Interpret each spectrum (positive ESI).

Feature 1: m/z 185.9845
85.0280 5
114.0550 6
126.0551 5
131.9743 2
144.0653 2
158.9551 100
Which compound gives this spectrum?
Formula: undetermined. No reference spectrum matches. Elutes at 471 s.

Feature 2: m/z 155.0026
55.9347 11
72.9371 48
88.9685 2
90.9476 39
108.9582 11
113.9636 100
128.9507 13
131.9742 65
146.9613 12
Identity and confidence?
Reads as inorganic or metal-containing ion. Elutes at 471 s.

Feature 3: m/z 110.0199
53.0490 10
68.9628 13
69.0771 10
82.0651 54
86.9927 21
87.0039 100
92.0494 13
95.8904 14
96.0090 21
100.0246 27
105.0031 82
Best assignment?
Likely magnesium adduct ion: MgC2H4N3O+. This scan alone may not settle the call. Elutes at 472 s.

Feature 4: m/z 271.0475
74.0237 11 C2H4NO2+ loss of C9H8ClNO2
128.0260 14 C6H7ClN+ loss of C5H5NO4
131.9663 3
144.1664 2
170.0367 21 C8H9ClNO+ loss of C3H3NO3
180.0210 100 C9H7ClNO+ loss of C2H5NO3
184.0160 9 C8H7ClNO2+ loss of C3H5NO2
192.8168 3
197.0478 6 C9H10ClN2O+ loss of C2H2O3
198.0308 5 C9H9ClNO2+ loss of C2H3NO2
208.0155 9 C10H7ClNO2+ loss of CH5NO2
225.0424 6 C10H10ClN2O2+ loss of CH2O2
226.0264 23 C10H9ClNO3+ loss of CH3NO
236.0110 8 C11H7ClNO3+ loss of H2O + NH3
253.0360 7
254.0211 7 C11H9ClNO4+ loss of NH3
271.0478 17 precursor
Best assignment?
Likely formula C11H11ClN2O4 ([M+H]+, ion C11H12ClN2O4+). Elutes at 472 s.
Ranked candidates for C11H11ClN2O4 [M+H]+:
  NC(CC(=O)c1ccc(Cl)cc1NC=O)C(=O)O (in silico): 0.17
  NC(CC1(O)C(=O)Nc2cccc(Cl)c21)C(=O)O: 0.04
  something else: 0.79

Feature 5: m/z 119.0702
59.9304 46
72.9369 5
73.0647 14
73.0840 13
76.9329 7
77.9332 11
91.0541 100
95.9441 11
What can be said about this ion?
Best ion formula, uncertain: C5H11O3+. Another ion of the same compound would help confirm this. Some main peaks are unassigned, so the spectrum may be mixed. Elutes at 473 s.

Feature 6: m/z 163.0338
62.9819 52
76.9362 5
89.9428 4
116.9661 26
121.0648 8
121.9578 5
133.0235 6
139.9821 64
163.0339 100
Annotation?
Reads as inorganic or metal-containing ion. Elutes at 473 s.

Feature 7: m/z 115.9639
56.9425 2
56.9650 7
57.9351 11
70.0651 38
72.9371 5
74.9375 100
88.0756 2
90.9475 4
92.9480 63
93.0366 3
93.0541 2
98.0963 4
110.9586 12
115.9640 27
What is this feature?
Likely nickel adduct ion: NiC2H4NO+. Elutes at 474 s.

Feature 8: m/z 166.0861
55.0182 4
103.0541 2
104.0257 3
105.0100 7
115.9643 5
120.0807 100 C8H10N+ phenylalanine immonium
122.0368 7
123.0209 4
131.0490 4
142.9670 16
142.9777 5
149.0586 3
163.1848 3
166.0859 12 precursor
What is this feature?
Likely Phenylalanine, NC(Cc1ccccc1)C(=O)O (C9H11NO2, [M+H]+). Likely class: Carboxylic acids and derivatives. Elutes at 475 s.
Ranked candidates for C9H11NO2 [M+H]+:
  Phenylalanine, NC(Cc1ccccc1)C(=O)O: 0.89
  something else: 0.11

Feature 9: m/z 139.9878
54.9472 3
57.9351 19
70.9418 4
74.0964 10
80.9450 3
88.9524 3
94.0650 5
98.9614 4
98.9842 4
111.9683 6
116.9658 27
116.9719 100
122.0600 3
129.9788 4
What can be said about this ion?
Reads as inorganic or metal-containing ion. Elutes at 475 s.

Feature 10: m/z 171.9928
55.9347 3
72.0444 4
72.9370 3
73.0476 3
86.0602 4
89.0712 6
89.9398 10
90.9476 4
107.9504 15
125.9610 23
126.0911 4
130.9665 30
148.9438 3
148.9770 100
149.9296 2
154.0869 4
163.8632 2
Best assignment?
Reads as inorganic or metal-containing ion. Elutes at 475 s.

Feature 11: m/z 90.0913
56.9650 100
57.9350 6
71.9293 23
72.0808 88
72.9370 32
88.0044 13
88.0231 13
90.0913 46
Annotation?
Ion formula C4H12NO+; adduct and structure open. Some main peaks are unassigned, so the spectrum may be mixed. Elutes at 476 s.

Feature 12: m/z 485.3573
53.9284 5
56.9073 1
102.0913 46 C5H12NO+
123.1167 2
128.1072 2 C7H14NO+
184.1695 6 C11H22NO+ (piece *C1CC(C)(C)N(CCO)C(C)(C)C1)
302.1953 12 C15H28NO5+ (piece *OC(=O)CCC(=O)OC1CC(C)(C)N(CCO)C(C)(C)C1)
326.8758 2
327.1057 2
389.2625 2
390.2812 2
485.3579 100 precursor
What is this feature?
Likely CC1(C)CC(OC(=O)CCC(=O)OC2CC(C)(C)N(CCO)C(C)(C)C2)CC(C)(C)N1CCO (C26H48N2O6, [M+H]+). Likely class: Piperidines. Elutes at 476 s.
Ranked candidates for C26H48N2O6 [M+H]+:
  CC1(C)CC(OC(=O)CCC(=O)OC2CC(C)(C)N(CCO)C(C)(C)C2)CC(C)(C)N1CCO: 0.71
  CCON1C(C)(C)CC(OC(=O)CCC(=O)OC2CC(C)(C)N(OCC)C(C)(C)C2)CC1(C)C: 0.04
  something else: 0.25

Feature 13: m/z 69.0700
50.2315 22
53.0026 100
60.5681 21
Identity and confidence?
Best ion formula, uncertain: C5H9+. This scan alone may not settle the call. Elutes at 476 s.

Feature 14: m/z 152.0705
51.9152 2
52.0319 2
53.9298 2
59.0731 4
72.0372 2
92.9003 4
107.0491 3 C7H7O+ loss of CH3NO
107.9600 7
110.0600 58 C6H8NO+ loss of C2H2O
121.0743 3
124.0506 3
129.0204 4
133.9270 3
134.0598 4 C8H8NO+ loss of H2O
152.0705 100 precursor
What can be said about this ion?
Likely Acetaminophen, CC(=O)Nc1ccc(O)cc1 (C8H9NO2, [M+H]+). This scan alone may not settle the call. Elutes at 476 s.
Ranked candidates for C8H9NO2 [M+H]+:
  Acetaminophen, CC(=O)Nc1ccc(O)cc1: 0.72
  something else: 0.28

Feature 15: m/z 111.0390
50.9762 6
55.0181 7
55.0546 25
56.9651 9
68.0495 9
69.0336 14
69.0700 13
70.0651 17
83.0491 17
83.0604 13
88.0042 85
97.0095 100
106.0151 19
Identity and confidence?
Formula: undetermined. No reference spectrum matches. Elutes at 476 s.

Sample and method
Organism or sample type: Homo sapiens
Method: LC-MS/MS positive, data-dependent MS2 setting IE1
Material: serum
Dataset: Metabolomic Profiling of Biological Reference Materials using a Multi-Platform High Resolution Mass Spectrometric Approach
